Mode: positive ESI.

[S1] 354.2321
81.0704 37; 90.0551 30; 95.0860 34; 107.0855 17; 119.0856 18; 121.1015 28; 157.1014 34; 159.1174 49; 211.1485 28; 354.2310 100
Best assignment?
By mass alone: 159.1174 C12H15+, 121.1015 C9H13+, 119.0856 C9H11+, 107.0855 C8H11+, 95.0860 C7H11+, 90.0551 C3H8NO2+, 81.0704 C6H9+. Elutes at 4.8 min.

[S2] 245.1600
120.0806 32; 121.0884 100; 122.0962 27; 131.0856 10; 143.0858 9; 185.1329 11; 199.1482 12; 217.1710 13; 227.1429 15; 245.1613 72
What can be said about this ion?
Not annotated. Elutes at 3.4 min.

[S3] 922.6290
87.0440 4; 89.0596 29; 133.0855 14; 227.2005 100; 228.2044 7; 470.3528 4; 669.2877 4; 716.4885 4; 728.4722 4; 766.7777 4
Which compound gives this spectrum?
[M+NH4]+ of C44H88O18; a weak lead is CCCCCCCCCCCC(=O)OCCOCCOCCOCCOCCOCCOCCOCCOCCOCCOCCOCCOCCOCCOCCOCCO or something close to it. Class: Fatty Acyls. Estimated probability 0.51. Elutes at 6.6 min.
Ranked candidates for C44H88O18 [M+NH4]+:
- 51% CCCCCCCCCCCC(=O)OCCOCCOCCOCCOCCOCCOCCOCCOCCOCCOCCOCCOCCOCCOCCOCCO
- 49% other
Peak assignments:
- 89.0596: C4H9O2+
- 133.0855: C6H13O3+
- 227.2005: C14H27O2+

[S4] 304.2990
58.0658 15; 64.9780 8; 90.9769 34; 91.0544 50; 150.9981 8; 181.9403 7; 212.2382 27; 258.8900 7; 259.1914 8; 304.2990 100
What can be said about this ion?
[M]+ of C21H38N; a weak lead is Benzododecinium, CCCCCCCCCCCC[N+](C)(C)Cc1ccccc1 or something close to it. This spectrum alone may not be enough to confirm it. Estimated probability 0.56. Elutes at 7.2 min.
Ranked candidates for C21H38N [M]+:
- 56% Benzododecinium, CCCCCCCCCCCC[N+](C)(C)Cc1ccccc1
- 44% other
Peak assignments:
- 58.0658: C3H8N+
- 91.0544: C7H7+
- 212.2382: C14H30N+ (loss of C7H8)
- 304.2990: C21H38N+ (precursor)

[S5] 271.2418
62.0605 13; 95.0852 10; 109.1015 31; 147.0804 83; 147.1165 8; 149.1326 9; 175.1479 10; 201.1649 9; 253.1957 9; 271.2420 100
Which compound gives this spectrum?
Ion formula C20H31+; adduct and structure open. This scan alone may not settle the call. Elutes at 6.5 min.

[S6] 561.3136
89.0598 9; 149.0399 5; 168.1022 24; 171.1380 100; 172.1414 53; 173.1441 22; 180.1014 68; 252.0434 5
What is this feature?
By mass alone: 171.1380 C10H19O2+, 168.1022 C9H14NO2+, 89.0598 C4H9O2+. Elutes at 5.2 min.

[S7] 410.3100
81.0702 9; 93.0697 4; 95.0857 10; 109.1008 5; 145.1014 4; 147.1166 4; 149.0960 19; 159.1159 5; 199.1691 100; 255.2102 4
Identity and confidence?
Tentative formulas, best first: C20H44NO7+ (74% of fragment height). The first would be C20H40O7 as [M+NH4]+. Assuming C20H44NO7+: assigned ions: 199.1691 C12H23O2+, 159.1159 C12H15+, 149.0960 C10H13O+, 109.1008 C8H13+, 95.0857 C7H11+, 81.0702 C6H9+. Elutes at 6.0 min.

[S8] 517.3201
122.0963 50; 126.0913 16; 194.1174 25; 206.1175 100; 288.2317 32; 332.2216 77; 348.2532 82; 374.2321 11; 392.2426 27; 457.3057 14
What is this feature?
By mass alone: 126.0913 C7H12NO+, 122.0963 C8H12N+. Elutes at 5.8 min.

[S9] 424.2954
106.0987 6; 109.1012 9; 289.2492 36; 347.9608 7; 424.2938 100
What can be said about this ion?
Best ion formula, uncertain: C26H38N3O2+. This scan alone may not settle the call. Elutes at 8.2 min.

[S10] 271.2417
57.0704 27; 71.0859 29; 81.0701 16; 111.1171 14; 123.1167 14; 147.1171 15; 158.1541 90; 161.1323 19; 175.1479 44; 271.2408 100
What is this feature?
Ion formula C20H31+; adduct and structure open. Estimated probability 0.95. Elutes at 7.9 min.
Ranked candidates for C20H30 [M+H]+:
- 13% Abietatriene, CC(C)c1ccc2c(c1)CCC1C(C)(C)CCCC21C
- 87% other
Peak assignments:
- 57.0704: C4H9+
- 71.0859: C5H11+
- 81.0701: C6H9+
- 111.1171: C8H15+
- 123.1167: C9H15+
- 147.1171: C11H15+
- 161.1323: C12H17+
- 175.1479: C13H19+ (loss of C7H12)
- 271.2408: C20H31+ (precursor)

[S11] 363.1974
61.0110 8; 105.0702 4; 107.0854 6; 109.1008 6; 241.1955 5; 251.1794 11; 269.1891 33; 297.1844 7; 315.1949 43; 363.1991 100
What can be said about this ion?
Tentative formulas, best first: C21H31O3S+ (96% of fragment height). Assuming C21H31O3S+: fragment formulas: 315.1949 C20H27O3+, 297.1844 C20H25O2+, 269.1891 C19H25O+, 251.1794 C19H23+, 241.1955 C18H25+, 109.1008 C8H13+, 107.0854 C8H11+, 105.0702 C8H9+, 61.0110 C2H5S+. Mass differences fit CH4S to 315.1949. Elutes at 5.1 min.

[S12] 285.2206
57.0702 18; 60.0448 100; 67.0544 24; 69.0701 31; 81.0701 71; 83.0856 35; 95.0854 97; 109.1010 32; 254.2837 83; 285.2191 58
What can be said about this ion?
Best ion formula, uncertain: C20H29O+. Estimated probability 0.75. Elutes at 6.0 min.
Peak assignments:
- 57.0702: C4H9+
- 67.0544: C5H7+
- 69.0701: C5H9+
- 81.0701: C6H9+
- 83.0856: C6H11+
- 95.0854: C7H11+
- 109.1010: C8H13+
- 285.2191: C20H29O+ (precursor)

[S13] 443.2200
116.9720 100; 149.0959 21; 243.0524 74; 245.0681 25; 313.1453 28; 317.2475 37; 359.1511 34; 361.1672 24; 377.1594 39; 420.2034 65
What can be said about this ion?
By mass alone: 149.0959 C10H13O+. Elutes at 7.9 min.

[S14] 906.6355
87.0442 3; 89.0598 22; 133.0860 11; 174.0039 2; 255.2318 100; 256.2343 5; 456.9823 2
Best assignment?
Likely CCCCCCCCCCCCCC(=O)OCCOCCOCCOCCOCCOCCOCCOCCOCCOCCOCCOCCOCCOCCOCCO or a close isomer (C44H88O17, [M+NH4]+). Class: Fatty Acyls. Estimated probability 0.77. Elutes at 7.3 min.
Ranked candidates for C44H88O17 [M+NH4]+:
- 77% CCCCCCCCCCCCCC(=O)OCCOCCOCCOCCOCCOCCOCCOCCOCCOCCOCCOCCOCCOCCOCCO
- 23% other
Peak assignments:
- 89.0598: C4H9O2+
- 133.0860: C6H13O3+
- 255.2318: C16H31O2+

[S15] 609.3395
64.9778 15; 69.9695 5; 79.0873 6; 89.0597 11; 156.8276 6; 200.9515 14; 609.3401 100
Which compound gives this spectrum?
Ion formula C34H50NaO8+; adduct and structure open. This ion alone may not settle the call. Elutes at 7.3 min.

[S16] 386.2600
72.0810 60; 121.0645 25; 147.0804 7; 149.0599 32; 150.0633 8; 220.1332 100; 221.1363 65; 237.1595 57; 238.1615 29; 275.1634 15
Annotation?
By mass alone: 121.0645 C8H9O+, 72.0810 C4H10N+. Elutes at 3.5 min.

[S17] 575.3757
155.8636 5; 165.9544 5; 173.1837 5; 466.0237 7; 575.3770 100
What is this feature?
Ion formula C28H56NaO10+; adduct and structure open. This ion alone may not settle the call. Elutes at 6.7 min.

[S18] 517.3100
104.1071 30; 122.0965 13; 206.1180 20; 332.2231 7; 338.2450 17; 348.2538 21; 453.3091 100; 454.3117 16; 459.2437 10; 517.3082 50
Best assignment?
By mass alone: 122.0965 C8H12N+, 104.1071 C5H14NO+. Elutes at 6.2 min.

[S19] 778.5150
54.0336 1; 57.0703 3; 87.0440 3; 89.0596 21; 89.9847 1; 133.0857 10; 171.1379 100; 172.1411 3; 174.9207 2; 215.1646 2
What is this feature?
Likely CCCCCCCC(=O)OCCOCCOCCOCCOCCOCCOCCOCCOCCOCCOCCOCCOCCOCCO (C36H72O16, [M+NH4]+). Estimated probability 0.71. Elutes at 5.3 min.
Ranked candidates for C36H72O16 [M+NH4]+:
- 71% CCCCCCCC(=O)OCCOCCOCCOCCOCCOCCOCCOCCOCCOCCOCCOCCOCCOCCO
- 4% CCCCC(CC)C(=O)OCCOCCOCCOCCOCCOCCOCCOCCOCCOCCOCCOCCOCCOCCO
- 25% other
Peak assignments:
- 89.0596: C4H9O2+ (*CCOCCO)
- 133.0857: C6H13O3+ (*CCOCCOCCO)
- 171.1379: C10H19O2+ (*CCOC(=O)CCCCCCC)

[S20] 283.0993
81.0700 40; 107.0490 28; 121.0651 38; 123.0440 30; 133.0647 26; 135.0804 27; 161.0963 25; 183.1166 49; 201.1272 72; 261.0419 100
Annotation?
Best ion formula, uncertain: C14H19O4S+. Estimated probability 0.59. Elutes at 3.2 min.
Peak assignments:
- 81.0700: C6H9+
- 107.0490: C7H7O+
- 121.0651: C8H9O+
- 123.0440: C7H7O2+
- 133.0647: C9H9O+
- 135.0804: C9H11O+
- 161.0963: C11H13O+
- 183.1166: C14H15+ (loss of H4O4S)
- 201.1272: C14H17O+ (loss of H2O3S)

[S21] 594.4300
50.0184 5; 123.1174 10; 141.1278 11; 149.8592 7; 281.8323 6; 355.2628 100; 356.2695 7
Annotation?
Tentative formulas, best first: C41H56NO2+ (72% of fragment height). The first would be C41H55NO2 as [M+H]+. Assuming C41H56NO2+: fragment formulas: 355.2628 C24H35O2+, 141.1278 C9H17O+, 123.1174 C9H15+. Elutes at 6.7 min.

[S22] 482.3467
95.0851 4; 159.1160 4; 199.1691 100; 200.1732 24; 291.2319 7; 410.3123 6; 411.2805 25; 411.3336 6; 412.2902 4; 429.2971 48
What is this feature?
C27H48NO6+; most likely C27H44O6 as [M+NH4]+. No structure assigned. Class: Steroids and steroid derivatives. This scan alone may not settle the call. Estimated probability 0.90. Elutes at 6.0 min.
Ranked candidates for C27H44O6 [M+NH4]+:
- 12% Ecdysone, CC(C(O)CCC(C)(C)O)C1CCC2(O)C3=CC(=O)C4CC(O)C(O)CC4(C)C3CCC12C
- 3% CC(=CCCC(C)C1CCC2C3C(O)C(O)C4CC(O)CCC4(C)C3CC(O)C12C)C(=O)O
- 3% CC(CCCC(C)C1CCC2C3C(CCC12C)C1(C)CCC(O)(O)CC1=CC3(O)O)C(=O)O
- 82% other
Peak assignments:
- 95.0851: C7H11+
- 199.1691: C12H23O2+
- 291.2319: C19H31O2+

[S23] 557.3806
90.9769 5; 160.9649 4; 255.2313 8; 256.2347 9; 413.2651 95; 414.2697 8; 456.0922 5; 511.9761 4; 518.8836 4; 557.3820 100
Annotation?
Best ion formula, uncertain: C32H54NaO6+. Estimated probability 0.54. Elutes at 7.4 min.
Peak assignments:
- 255.2313: C16H31O2+
- 413.2651: C24H38NaO4+
- 557.3820: C32H54NaO6+ (precursor)

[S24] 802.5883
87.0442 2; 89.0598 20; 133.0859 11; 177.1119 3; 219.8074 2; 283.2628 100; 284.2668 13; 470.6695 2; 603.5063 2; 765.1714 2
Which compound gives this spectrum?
Likely CCCCCCCCCCCCCCCC(=O)OCCOCCOCCOCCOCCOCCOCCOCCOCCOCCOCCOCCO or a close isomer (C40H80O14, [M+NH4]+). Estimated probability 0.72. Elutes at 8.0 min.
Ranked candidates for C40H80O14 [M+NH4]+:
- 72% CCCCCCCCCCCCCCCC(=O)OCCOCCOCCOCCOCCOCCOCCOCCOCCOCCOCCOCCO
- 28% other
Peak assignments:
- 89.0598: C4H9O2+
- 133.0859: C6H13O3+
- 283.2628: C18H35O2+

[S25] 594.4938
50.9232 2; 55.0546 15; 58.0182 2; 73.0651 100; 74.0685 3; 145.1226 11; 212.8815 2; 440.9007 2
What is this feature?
Best ion formula, uncertain: C32H68NO8+. Estimated probability 0.52. Elutes at 8.0 min.
Ranked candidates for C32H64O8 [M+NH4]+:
- 32% 1,6,11,16,21,26,31,36-octaoxacyclotetracontane, C1CCOCCCCOCCCCOCCCCOCCCCOCCCCOCCCCOCCCCOC1
- 68% other
Peak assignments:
- 55.0546: C4H7+
- 73.0651: C4H9O+
- 145.1226: C8H17O2+

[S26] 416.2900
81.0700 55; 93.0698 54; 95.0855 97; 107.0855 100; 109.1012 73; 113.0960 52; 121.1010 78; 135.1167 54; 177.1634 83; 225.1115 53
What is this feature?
Tentative formulas, best first: C24H38N3O3+ (86% of fragment height). By mass alone: 135.1167 C10H15+, 121.1010 C9H13+, 113.0960 C7H13O+, 109.1012 C8H13+, 107.0855 C8H11+, 95.0855 C7H11+, 93.0698 C7H9+, 81.0700 C6H9+. Elutes at 4.7 min.

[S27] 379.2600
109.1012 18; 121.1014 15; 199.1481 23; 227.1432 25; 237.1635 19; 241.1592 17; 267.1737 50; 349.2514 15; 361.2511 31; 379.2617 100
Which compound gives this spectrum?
Tentative formulas, best first: C24H36NaO2+ (96% of fragment height). Mass differences fit H2O to 361.2511. By mass alone: 121.1014 C9H13+, 109.1012 C8H13+. Elutes at 4.6 min.

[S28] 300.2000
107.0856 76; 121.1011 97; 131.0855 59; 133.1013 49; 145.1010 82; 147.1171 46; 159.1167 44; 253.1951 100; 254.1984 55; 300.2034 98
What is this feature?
By mass alone: 121.1011 C9H13+, 107.0856 C8H11+. Elutes at 4.0 min.

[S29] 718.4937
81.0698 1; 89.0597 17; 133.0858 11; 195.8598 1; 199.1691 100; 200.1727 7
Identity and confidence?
Tentatively CCCCCCCCCC(=O)OCCOCCOCCOCCOCCOCCOCCOCCOCCOCCOCCOCCO (C34H68O14, [M+NH4]+). Class: Fatty Acyls. Estimated probability 0.62. Elutes at 6.0 min.
Ranked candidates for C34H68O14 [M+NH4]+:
- 62% CCCCCCCCCC(=O)OCCOCCOCCOCCOCCOCCOCCOCCOCCOCCOCCOCCO
- 38% other
Peak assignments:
- 89.0597: C4H9O2+
- 133.0858: C6H13O3+
- 199.1691: C12H23O2+

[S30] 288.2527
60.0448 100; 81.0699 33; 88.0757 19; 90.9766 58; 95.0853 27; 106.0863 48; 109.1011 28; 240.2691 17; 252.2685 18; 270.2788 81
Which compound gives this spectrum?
Likely Lauryl diethanolamide, CCCCCCCCCCCC(=O)N(CCO)CCO or a close isomer (C16H33NO3, [M+H]+). Estimated probability 0.73. Elutes at 5.6 min.
Ranked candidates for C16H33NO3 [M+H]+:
- 47% Lauryl diethanolamide, CCCCCCCCCCCC(=O)N(CCO)CCO
- 53% other
Peak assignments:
- 60.0448: C2H6NO+
- 81.0699: C6H9+
- 88.0757: C4H10NO+
- 95.0853: C7H11+
- 106.0863: C4H12NO2+
- 109.1011: C8H13+

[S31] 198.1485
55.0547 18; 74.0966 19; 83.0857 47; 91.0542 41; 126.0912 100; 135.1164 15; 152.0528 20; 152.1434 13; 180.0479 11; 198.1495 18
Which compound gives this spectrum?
Ion formula C11H20NO2+; adduct and structure open. This scan alone may not settle the call. Estimated probability 0.96. Elutes at 3.5 min.
Peak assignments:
- 55.0547: C4H7+
- 74.0966: C4H12N+
- 83.0857: C6H11+
- 91.0542: C7H7+
- 126.0912: C7H12NO+ (loss of C4H8O)
- 135.1164: C10H15+ (loss of CH5NO2)
- 152.1434: C10H18N+ (loss of CH2O2)
- 198.1495: C11H20NO2+ (precursor)

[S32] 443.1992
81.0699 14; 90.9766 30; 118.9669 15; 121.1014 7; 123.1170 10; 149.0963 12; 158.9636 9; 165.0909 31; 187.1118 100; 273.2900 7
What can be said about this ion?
By mass alone: 149.0963 C10H13O+, 123.1170 C9H15+, 121.1014 C9H13+, 81.0699 C6H9+. Elutes at 7.5 min.

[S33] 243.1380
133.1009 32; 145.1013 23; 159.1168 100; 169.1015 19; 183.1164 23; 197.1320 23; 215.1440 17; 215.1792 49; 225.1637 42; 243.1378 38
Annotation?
Best ion formula, uncertain: C16H19O2+. Estimated probability 0.77. Elutes at 4.1 min.
Peak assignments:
- 133.1009: C10H13+
- 145.1013: C11H13+ (loss of C5H6O2)
- 159.1168: C12H15+ (loss of C4H4O2)
- 169.1015: C13H13+ (loss of C3H6O2)
- 183.1164: C14H15+ (loss of C2H4O2)
- 197.1320: C15H17+ (loss of CH2O2)
- 243.1378: C16H19O2+ (precursor)

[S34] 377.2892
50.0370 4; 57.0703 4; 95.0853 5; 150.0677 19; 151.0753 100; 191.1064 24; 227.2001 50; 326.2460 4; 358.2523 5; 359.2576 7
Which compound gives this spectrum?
Best ion formula, uncertain: C20H41O6+. Estimated probability 0.63. Elutes at 6.8 min.
Ranked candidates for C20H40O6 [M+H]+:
- 42% 2-[2-[2-(2-hydroxyethoxy)ethoxy]ethoxy]ethyl dodecanoate, CCCCCCCCCCCC(=O)OCCOCCOCCOCCO
- 58% other
Peak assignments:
- 95.0853: C7H11+
- 150.0677: C9H10O2+•
- 151.0753: C9H11O2+
- 191.1064: C12H15O2+
- 227.2001: C14H27O2+

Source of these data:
Species: Rattus norvegicus
Mass spectrometer: Q Exactive
Study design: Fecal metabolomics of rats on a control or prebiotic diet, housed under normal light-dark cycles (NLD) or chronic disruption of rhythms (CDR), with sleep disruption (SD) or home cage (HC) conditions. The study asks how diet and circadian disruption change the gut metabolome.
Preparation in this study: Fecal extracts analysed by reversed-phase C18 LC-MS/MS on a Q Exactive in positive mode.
Material: feces
Setting: chronic disruption of rhythms
Treatment: prebiotic diet
Title: ONR Primary - Rat - fecal
